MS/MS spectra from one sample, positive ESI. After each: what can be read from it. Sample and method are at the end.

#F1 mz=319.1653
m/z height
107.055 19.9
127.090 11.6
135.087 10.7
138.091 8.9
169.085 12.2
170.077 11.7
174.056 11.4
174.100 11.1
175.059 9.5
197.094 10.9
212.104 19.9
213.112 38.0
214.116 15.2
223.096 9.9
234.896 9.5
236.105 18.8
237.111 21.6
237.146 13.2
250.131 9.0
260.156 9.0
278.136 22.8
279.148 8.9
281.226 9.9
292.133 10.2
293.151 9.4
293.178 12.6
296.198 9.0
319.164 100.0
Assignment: Formula candidates: C17H23N2O4+ 0.26. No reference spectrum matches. RT = 13.2 min

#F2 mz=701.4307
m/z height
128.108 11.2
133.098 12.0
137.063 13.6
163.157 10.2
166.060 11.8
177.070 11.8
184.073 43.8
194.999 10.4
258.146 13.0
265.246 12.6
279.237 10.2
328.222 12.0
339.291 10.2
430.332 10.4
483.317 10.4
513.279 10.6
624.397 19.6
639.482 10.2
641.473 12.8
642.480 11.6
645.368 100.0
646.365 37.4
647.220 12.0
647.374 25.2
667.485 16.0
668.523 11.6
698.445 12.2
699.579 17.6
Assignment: Losses from the precursor: C4H8 to 645.368. Small ions: 128.108 C7H14NO+. No confident formula. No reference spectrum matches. RT = 12.0 min

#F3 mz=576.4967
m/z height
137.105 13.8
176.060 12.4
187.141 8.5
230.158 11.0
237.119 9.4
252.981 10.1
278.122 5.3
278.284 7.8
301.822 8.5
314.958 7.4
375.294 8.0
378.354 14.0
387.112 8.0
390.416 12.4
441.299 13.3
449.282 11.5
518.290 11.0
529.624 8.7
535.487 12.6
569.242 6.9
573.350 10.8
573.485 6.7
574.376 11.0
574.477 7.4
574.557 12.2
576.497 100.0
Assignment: Composition C34H67NNaO4+; not identified further. Another ion of the same compound would help confirm this. RT = 11.9 min

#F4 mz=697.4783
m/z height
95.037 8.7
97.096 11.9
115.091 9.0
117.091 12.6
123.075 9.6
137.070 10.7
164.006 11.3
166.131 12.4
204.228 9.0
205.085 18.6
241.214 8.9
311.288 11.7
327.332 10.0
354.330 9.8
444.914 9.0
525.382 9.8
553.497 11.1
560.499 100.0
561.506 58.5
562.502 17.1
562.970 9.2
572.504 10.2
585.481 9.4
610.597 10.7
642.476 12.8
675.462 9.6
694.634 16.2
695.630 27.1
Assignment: Tentative composition C37H71NaO8P+. Another ion of the same compound would help confirm this. RT = 12.6 min

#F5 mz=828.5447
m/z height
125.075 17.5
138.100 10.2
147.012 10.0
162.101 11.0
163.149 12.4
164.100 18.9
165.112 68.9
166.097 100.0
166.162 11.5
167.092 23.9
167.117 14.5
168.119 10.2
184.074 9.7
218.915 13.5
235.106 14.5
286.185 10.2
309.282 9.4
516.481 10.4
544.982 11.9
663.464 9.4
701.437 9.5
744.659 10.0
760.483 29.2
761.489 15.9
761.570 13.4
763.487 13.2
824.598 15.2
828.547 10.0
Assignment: Tentatively the lipid PC 38:6 (C46H80NO8P, [M+Na]+). Another ion of the same compound would help confirm this. Estimated probability 0.52. RT = 12.9 min.
Assigned peaks: 165.112 C7H17O4+; 167.092 C6H15O5+; 235.106 C8H21NaO4P+; 760.483 C41H72NNaO8P+; 828.547 C46H80NNaO8P+ (precursor)

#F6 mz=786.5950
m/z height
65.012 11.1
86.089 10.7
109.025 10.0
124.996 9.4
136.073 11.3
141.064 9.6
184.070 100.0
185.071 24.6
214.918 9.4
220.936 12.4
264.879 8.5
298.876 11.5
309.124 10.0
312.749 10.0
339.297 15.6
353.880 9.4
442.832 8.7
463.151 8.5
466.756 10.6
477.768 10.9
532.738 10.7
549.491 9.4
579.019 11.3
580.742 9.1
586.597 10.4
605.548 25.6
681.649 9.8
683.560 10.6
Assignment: Composition C44H85NO8P+; not identified further. This scan alone may not settle the call. RT = 13.5 min

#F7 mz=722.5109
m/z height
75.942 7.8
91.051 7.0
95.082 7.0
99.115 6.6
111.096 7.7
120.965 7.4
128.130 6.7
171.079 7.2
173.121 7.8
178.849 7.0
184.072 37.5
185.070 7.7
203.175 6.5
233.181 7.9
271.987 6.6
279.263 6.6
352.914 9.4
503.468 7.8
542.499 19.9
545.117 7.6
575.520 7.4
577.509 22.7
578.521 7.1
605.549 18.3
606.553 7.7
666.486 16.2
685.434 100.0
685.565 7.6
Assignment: Tentative composition C41H73NO7P+. This scan alone may not settle the call. Estimated probability 0.72. RT = 13.1 min.
Assigned peaks: 171.079 C12H11O+; 605.549 C39H73O4+; 666.486 C38H69NO6P+

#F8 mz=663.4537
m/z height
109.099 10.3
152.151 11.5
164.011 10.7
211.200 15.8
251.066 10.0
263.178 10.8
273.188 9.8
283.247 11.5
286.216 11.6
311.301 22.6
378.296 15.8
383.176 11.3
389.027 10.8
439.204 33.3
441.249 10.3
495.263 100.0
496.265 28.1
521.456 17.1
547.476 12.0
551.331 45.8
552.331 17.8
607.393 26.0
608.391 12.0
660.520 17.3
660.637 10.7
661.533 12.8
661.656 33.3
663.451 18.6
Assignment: [M+H]+ of C42H63O4P; a weak lead is Tris(2,4-di-tert-butylphenyl)phosphate, CC(C)(C)c1ccc(OP(=O)(Oc2ccc(C(C)(C)C)cc2C(C)(C)C)Oc2ccc(C(C)(C)C)cc2C(C)(C)C)c(C(C)(C)C)c1 or something close to it. RT = 12.9 min

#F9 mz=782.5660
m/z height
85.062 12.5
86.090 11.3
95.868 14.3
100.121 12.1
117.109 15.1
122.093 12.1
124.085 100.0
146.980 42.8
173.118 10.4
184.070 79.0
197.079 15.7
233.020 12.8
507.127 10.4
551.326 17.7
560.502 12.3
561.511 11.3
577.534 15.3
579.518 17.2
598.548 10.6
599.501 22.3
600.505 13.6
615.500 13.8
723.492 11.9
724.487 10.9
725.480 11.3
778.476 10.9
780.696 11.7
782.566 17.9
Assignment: Tentatively the lipid PC 34:1 (C42H82NO8P, [M+Na]+). This scan alone may not settle the call. Estimated probability 0.69. RT = 12.9 min.
Assigned peaks: 122.093 C6H13NNa+; 723.492 C39H73NaO8P+; 724.487 C38H72NNaO8P+; 782.566 C42H82NNaO8P+ (precursor)

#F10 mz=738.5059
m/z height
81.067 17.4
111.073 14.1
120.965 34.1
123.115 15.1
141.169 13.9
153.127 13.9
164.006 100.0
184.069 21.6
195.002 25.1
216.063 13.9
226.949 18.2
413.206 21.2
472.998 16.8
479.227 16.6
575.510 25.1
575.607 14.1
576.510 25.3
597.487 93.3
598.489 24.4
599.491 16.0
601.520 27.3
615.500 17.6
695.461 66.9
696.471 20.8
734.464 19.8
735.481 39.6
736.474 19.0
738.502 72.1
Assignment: Tentative composition C39H74NNaO8P+. Estimated probability 0.57. RT = 12.5 min.
Assigned peaks: 153.127 C10H17O+; 164.006 C2H8NNaO4P+; 195.002 C3H9NaO6P+; 695.461 C37H69NaO8P+; 738.502 C39H74NNaO8P+ (precursor)

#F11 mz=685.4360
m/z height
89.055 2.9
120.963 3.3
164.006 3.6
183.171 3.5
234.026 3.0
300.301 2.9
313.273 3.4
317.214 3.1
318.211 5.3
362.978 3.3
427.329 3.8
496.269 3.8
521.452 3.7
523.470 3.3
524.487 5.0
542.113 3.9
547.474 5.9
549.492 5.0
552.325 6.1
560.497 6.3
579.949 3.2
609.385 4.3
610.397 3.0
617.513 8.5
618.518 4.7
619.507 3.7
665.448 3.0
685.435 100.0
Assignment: Composition C42H63NaO4P+; not identified further. Another ion of the same compound would help confirm this. RT = 12.9 min

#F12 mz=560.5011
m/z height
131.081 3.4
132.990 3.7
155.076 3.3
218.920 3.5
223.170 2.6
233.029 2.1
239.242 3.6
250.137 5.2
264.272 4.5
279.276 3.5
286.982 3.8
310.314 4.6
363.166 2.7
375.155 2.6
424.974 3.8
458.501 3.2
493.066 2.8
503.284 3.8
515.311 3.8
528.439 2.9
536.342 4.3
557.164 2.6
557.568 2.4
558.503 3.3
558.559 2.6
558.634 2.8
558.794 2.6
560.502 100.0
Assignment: Composition C34H67NNaO3+; not identified further. Another ion of the same compound would help confirm this. RT = 12.6 min

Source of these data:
Species named by the depositors: Homo sapiens
Instrument: maXis
Study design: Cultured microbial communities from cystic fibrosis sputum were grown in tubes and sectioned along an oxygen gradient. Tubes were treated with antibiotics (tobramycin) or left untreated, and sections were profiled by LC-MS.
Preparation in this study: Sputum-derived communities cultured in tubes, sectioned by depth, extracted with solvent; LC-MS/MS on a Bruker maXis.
Treatment: untreated
Material: sputum culture section
Dataset: 3D WinCF Tubes
Repository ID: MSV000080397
